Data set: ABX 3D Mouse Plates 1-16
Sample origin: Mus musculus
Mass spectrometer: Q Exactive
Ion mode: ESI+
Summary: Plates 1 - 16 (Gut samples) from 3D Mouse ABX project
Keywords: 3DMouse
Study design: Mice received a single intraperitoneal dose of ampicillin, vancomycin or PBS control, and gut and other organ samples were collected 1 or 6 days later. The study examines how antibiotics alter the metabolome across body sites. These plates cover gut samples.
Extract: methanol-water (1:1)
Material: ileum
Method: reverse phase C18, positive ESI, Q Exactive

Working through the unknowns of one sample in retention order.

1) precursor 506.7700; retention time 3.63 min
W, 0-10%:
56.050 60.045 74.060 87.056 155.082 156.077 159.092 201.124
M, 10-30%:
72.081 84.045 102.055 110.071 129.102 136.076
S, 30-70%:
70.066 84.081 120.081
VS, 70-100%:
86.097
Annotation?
By mass alone: 159.092 C10H11N2+, 136.076 C8H10NO+, 129.102 C6H13N2O+, 120.081 C8H10N+, 110.071 C5H8N3+, 102.055 C4H8NO2+, 86.097 C5H12N+, 84.081 C5H10N+, 84.045 C4H6NO+, 72.081 C4H10N+, 70.066 C4H8N+, 56.050 C3H6N+. Often a marker: 136.076 (tyrosine immonium), 120.081 (phenylalanine immonium), 110.071 (histidine immonium); isomers are possible. No formula scored well. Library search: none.

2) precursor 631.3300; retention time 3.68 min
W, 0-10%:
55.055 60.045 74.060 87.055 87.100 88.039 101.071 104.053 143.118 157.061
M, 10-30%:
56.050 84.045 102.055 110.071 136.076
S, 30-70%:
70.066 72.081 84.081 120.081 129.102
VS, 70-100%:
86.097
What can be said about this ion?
By mass alone: 157.061 C6H9N2O3+, 143.118 C7H15N2O+, 136.076 C8H10NO+, 129.102 C6H13N2O+, 120.081 C8H10N+, 110.071 C5H8N3+, 102.055 C4H8NO2+, 101.071 C4H9N2O+, 87.055 C3H7N2O+, 86.097 C5H12N+, 84.081 C5H10N+, 84.045 C4H6NO+, 74.060 C3H8NO+, 72.081 C4H10N+, 70.066 C4H8N+, 60.045 C2H6NO+, 56.050 C3H6N+. Often a marker: 120.081 (phenylalanine immonium), 110.071 (histidine immonium), 86.097 (leucine or isoleucine immonium); isomers are possible. Formula candidates: C27H47N6O11+ (94% of fragment height). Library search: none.

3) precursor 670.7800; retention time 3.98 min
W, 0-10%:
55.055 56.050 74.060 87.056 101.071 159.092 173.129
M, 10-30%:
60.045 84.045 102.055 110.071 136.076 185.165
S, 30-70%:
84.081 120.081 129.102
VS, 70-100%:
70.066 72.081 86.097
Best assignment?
By mass alone: 159.092 C10H11N2+, 136.076 C8H10NO+, 129.102 C6H13N2O+, 120.081 C8H10N+, 110.071 C5H8N3+, 102.055 C4H8NO2+, 86.097 C5H12N+, 84.081 C5H10N+, 84.045 C4H6NO+, 74.060 C3H8NO+, 72.081 C4H10N+, 70.066 C4H8N+, 60.045 C2H6NO+, 56.050 C3H6N+, 55.055 C4H7+. Often a marker: 136.076 (tyrosine immonium), 120.081 (phenylalanine immonium), 110.071 (histidine immonium); isomers are possible. No formula scored well. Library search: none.

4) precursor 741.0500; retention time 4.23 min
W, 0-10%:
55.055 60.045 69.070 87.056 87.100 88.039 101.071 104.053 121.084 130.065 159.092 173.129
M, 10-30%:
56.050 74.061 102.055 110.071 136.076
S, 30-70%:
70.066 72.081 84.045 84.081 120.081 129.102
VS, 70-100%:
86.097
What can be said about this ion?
By mass alone: 159.092 C10H11N2+, 136.076 C8H10NO+, 129.102 C6H13N2O+, 120.081 C8H10N+, 110.071 C5H8N3+, 102.055 C4H8NO2+, 101.071 C4H9N2O+, 87.056 C3H7N2O+, 86.097 C5H12N+, 84.081 C5H10N+, 84.045 C4H6NO+, 74.061 C3H8NO+, 72.081 C4H10N+, 70.066 C4H8N+, 69.070 C5H9+, 60.045 C2H6NO+, 56.050 C3H6N+, 55.055 C4H7+. Often a marker: 136.076 (tyrosine immonium), 120.081 (phenylalanine immonium), 110.071 (histidine immonium); isomers are possible. No formula scored well. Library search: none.

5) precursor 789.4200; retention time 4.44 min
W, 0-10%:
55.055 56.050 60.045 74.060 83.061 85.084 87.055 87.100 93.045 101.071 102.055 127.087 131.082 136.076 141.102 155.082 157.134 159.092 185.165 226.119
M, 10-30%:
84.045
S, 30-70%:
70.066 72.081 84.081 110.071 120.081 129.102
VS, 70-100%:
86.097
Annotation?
By mass alone: 155.082 C7H11N2O2+, 136.076 C8H10NO+, 129.102 C6H13N2O+, 120.081 C8H10N+, 110.071 C5H8N3+, 102.055 C4H8NO2+, 86.097 C5H12N+, 84.081 C5H10N+, 84.045 C4H6NO+, 83.061 C4H7N2+, 74.060 C3H8NO+, 72.081 C4H10N+, 70.066 C4H8N+, 60.045 C2H6NO+, 56.050 C3H6N+, 55.055 C4H7+. Often a marker: 120.081 (phenylalanine immonium), 110.071 (histidine immonium), 86.097 (leucine or isoleucine immonium); isomers are possible. No formula scored well. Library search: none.

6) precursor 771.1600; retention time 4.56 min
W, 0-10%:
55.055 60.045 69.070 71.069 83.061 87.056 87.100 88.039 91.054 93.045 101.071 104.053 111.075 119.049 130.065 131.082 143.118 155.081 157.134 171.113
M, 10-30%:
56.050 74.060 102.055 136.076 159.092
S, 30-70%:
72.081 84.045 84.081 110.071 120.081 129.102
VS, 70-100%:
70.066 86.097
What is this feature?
By mass alone: 159.092 C10H11N2+, 136.076 C8H10NO+, 131.082 C5H11N2O2+, 130.065 C9H8N+, 129.102 C6H13N2O+, 120.081 C8H10N+, 110.071 C5H8N3+, 102.055 C4H8NO2+, 101.071 C4H9N2O+, 87.056 C3H7N2O+, 86.097 C5H12N+, 84.081 C5H10N+, 84.045 C4H6NO+, 74.060 C3H8NO+, 72.081 C4H10N+, 70.066 C4H8N+, 60.045 C2H6NO+, 56.050 C3H6N+, 55.055 C4H7+. Often a marker: 136.076 (tyrosine immonium), 120.081 (phenylalanine immonium), 110.071 (histidine immonium); isomers are possible. No formula scored well. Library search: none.

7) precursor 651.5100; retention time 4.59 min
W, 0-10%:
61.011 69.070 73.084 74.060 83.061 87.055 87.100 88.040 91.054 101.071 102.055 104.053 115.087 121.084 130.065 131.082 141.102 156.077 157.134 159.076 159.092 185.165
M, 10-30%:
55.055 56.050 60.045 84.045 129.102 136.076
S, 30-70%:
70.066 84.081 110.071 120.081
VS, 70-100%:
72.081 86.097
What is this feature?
By mass alone: 159.092 C10H11N2+, 136.076 C8H10NO+, 131.082 C5H11N2O2+, 129.102 C6H13N2O+, 120.081 C8H10N+, 110.071 C5H8N3+, 102.055 C4H8NO2+, 101.071 C4H9N2O+, 87.055 C3H7N2O+, 86.097 C5H12N+, 84.081 C5H10N+, 84.045 C4H6NO+, 72.081 C4H10N+, 70.066 C4H8N+, 69.070 C5H9+, 60.045 C2H6NO+, 56.050 C3H6N+, 55.055 C4H7+. Often a marker: 136.076 (tyrosine immonium), 120.081 (phenylalanine immonium), 110.071 (histidine immonium); isomers are possible. No formula scored well. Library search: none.

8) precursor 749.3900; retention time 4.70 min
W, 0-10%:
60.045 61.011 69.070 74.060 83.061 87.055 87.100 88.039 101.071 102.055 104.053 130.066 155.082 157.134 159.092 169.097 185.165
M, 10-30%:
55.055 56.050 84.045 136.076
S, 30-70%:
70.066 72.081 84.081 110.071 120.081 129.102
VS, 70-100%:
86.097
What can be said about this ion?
By mass alone: 159.092 C10H11N2+, 136.076 C8H10NO+, 129.102 C6H13N2O+, 120.081 C8H10N+, 110.071 C5H8N3+, 102.055 C4H8NO2+, 101.071 C4H9N2O+, 87.055 C3H7N2O+, 86.097 C5H12N+, 84.081 C5H10N+, 84.045 C4H6NO+, 74.060 C3H8NO+, 72.081 C4H10N+, 70.066 C4H8N+, 60.045 C2H6NO+, 56.050 C3H6N+, 55.055 C4H7+. Often a marker: 136.076 (tyrosine immonium), 120.081 (phenylalanine immonium), 110.071 (histidine immonium); isomers are possible. No formula scored well. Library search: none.

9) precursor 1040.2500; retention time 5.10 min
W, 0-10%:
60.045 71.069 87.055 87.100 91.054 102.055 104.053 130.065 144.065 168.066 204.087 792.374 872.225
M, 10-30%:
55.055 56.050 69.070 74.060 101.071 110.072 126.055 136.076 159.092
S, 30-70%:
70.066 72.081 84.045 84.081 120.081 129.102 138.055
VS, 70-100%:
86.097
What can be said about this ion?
By mass alone: 168.066 C8H10NO3+, 159.092 C10H11N2+, 138.055 C7H8NO2+, 136.076 C8H10NO+, 130.065 C9H8N+, 129.102 C6H13N2O+, 126.055 C6H8NO2+, 120.081 C8H10N+, 102.055 C4H8NO2+, 101.071 C4H9N2O+, 86.097 C5H12N+, 84.081 C5H10N+, 84.045 C4H6NO+, 74.060 C3H8NO+, 72.081 C4H10N+, 70.066 C4H8N+, 69.070 C5H9+, 60.045 C2H6NO+, 56.050 C3H6N+, 55.055 C4H7+. Often a marker: 136.076 (tyrosine immonium), 120.081 (phenylalanine immonium), 86.097 (leucine or isoleucine immonium); isomers are possible. No formula scored well. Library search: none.

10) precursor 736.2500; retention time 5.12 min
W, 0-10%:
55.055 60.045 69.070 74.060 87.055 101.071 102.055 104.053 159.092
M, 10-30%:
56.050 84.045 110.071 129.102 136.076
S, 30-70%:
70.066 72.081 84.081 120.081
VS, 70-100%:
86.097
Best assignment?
By mass alone: 136.076 C8H10NO+, 129.102 C6H13N2O+, 120.081 C8H10N+, 110.071 C5H8N3+, 102.055 C4H8NO2+, 87.055 C3H7N2O+, 86.097 C5H12N+, 84.081 C5H10N+, 84.045 C4H6NO+, 74.060 C3H8NO+, 72.081 C4H10N+, 70.066 C4H8N+, 69.070 C5H9+, 60.045 C2H6NO+, 56.050 C3H6N+. Often a marker: 136.076 (tyrosine immonium), 120.081 (phenylalanine immonium), 110.071 (histidine immonium); isomers are possible. Formula candidates: C38H39N3NaO11+ (97% of fragment height). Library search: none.

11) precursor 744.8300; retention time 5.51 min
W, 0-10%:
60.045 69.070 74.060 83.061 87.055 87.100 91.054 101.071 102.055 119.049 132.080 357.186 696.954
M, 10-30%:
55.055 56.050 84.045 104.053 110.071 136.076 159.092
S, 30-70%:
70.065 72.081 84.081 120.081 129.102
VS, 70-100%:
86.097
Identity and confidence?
By mass alone: 159.092 C10H11N2+, 136.076 C8H10NO+, 129.102 C6H13N2O+, 120.081 C8H10N+, 110.071 C5H8N3+, 101.071 C4H9N2O+, 86.097 C5H12N+, 84.081 C5H10N+, 84.045 C4H6NO+, 74.060 C3H8NO+, 72.081 C4H10N+, 70.065 C4H8N+, 56.050 C3H6N+, 55.055 C4H7+. Often a marker: 136.076 (tyrosine immonium), 120.081 (phenylalanine immonium), 110.071 (histidine immonium); isomers are possible. Formula candidates: C52H106N+ (53% of fragment height). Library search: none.

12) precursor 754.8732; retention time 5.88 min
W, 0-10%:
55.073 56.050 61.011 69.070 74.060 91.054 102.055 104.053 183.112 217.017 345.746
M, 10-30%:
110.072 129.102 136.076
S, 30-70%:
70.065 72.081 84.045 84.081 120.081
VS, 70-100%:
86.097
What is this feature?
By mass alone: 136.076 C8H10NO+, 129.102 C6H13N2O+, 120.081 C8H10N+, 110.072 C5H8N3+, 102.055 C4H8NO2+, 91.054 C7H7+, 86.097 C5H12N+, 84.081 C5H10N+, 84.045 C4H6NO+, 74.060 C3H8NO+, 72.081 C4H10N+, 70.065 C4H8N+, 56.050 C3H6N+. Often a marker: 136.076 (tyrosine immonium), 120.081 (phenylalanine immonium), 110.072 (histidine immonium); isomers are possible. No formula scored well. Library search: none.

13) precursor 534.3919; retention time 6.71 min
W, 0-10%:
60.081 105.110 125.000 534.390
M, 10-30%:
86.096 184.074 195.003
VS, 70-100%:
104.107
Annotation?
Likely the lipid LPC O-20:2 (C28H56NO6P, [M+H]+).
Assigned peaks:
- 534.390 C28H57NO6P+ precursor
- 184.074 C5H15NO4P+
- 104.107 C5H14NO+
- 86.096 C5H12N+

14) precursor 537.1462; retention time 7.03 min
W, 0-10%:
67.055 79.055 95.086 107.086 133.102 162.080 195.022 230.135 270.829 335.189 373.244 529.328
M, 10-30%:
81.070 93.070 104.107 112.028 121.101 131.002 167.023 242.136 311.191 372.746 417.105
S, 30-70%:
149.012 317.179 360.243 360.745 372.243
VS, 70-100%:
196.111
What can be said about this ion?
By mass alone: 133.102 C10H13+, 121.101 C9H13+, 107.086 C8H11+, 104.107 C5H14NO+, 95.086 C7H11+, 93.070 C7H9+, 81.070 C6H9+, 79.055 C6H7+, 67.055 C5H7+. Often a marker: 104.107 (choline); isomers are possible. No formula scored well. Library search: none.

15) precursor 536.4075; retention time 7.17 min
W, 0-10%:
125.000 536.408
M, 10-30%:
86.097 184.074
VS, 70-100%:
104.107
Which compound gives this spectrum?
Likely the lipid LPC O-20:1 (C28H58NO6P, [M+H]+).
Assigned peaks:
- 536.408 C28H59NO6P+ precursor
- 184.074 C5H15NO4P+
- 125.000 C2H6O4P+
- 104.107 C5H14NO+
- 86.097 C5H12N+

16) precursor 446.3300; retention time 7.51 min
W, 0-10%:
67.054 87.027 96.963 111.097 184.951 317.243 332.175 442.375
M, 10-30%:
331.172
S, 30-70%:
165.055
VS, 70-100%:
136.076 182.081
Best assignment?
Formula candidates: C24H48NO4S+ (63% of fragment height). If right, neutral C24H47NO4S, [M+H]+. Under C24H48NO4S+: fragments: 182.081 C9H12NO3+, 165.055 C9H9O3+, 136.076 C8H10NO+, 67.054 C5H7+. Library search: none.

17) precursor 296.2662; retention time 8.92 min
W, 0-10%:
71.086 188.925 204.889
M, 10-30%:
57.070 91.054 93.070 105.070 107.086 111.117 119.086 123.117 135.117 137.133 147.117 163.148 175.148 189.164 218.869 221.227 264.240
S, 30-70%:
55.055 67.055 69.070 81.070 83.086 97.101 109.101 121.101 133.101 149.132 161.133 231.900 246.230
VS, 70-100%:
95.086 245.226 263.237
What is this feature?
Tentative composition C19H35O2+. What was isolated is the M+1 isotope of that ion.
